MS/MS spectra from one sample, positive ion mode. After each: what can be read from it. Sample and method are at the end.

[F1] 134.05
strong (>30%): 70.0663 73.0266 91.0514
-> Likely inorganic or metal-containing ion. A better scan would help confirm this. Estimated probability 0.78. It comes off at 11.1 min.

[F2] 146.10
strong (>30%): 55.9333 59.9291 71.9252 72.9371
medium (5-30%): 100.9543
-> Likely inorganic or metal-containing ion. A better scan would help confirm this. Estimated probability 0.78. It comes off at 11.2 min.

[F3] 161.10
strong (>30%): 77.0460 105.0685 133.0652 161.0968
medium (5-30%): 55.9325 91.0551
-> Likely inorganic or metal-containing ion. A better scan would help confirm this. Estimated probability 0.78. It comes off at 11.2 min.

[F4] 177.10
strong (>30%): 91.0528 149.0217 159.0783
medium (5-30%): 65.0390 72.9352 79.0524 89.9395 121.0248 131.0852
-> Small ions: 131.0852 C10H11+, 65.0390 C5H5+. It comes off at 11.2 min.

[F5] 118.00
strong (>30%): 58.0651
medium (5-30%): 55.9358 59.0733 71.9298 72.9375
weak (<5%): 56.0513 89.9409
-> Likely inorganic or metal-containing ion. A better scan would help confirm this. Estimated probability 0.78. It comes off at 11.2 min.

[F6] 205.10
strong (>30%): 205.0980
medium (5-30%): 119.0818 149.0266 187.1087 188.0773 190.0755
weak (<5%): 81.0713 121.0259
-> Likely inorganic or metal-containing ion. A better scan would help confirm this. Estimated probability 0.78. It comes off at 11.2 min.

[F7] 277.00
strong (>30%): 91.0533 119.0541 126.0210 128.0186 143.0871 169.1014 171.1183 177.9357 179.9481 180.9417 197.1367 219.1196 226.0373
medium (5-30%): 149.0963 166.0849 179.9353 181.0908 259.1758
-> Likely inorganic or metal-containing ion. A better scan would help confirm this. Estimated probability 0.78. It comes off at 11.2 min.

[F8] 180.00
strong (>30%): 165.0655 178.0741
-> Likely inorganic or metal-containing ion. A better scan would help confirm this. Estimated probability 0.78. It comes off at 11.2 min.

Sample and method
Organism or sample type: Mus musculus
MS platform: ABI Sciex 5600 TripleTOF
Preparation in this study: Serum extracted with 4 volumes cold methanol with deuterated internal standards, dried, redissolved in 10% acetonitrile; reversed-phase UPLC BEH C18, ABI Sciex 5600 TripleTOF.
Genotype: wild type
Material: serum
Treatment: none (chow diet)
This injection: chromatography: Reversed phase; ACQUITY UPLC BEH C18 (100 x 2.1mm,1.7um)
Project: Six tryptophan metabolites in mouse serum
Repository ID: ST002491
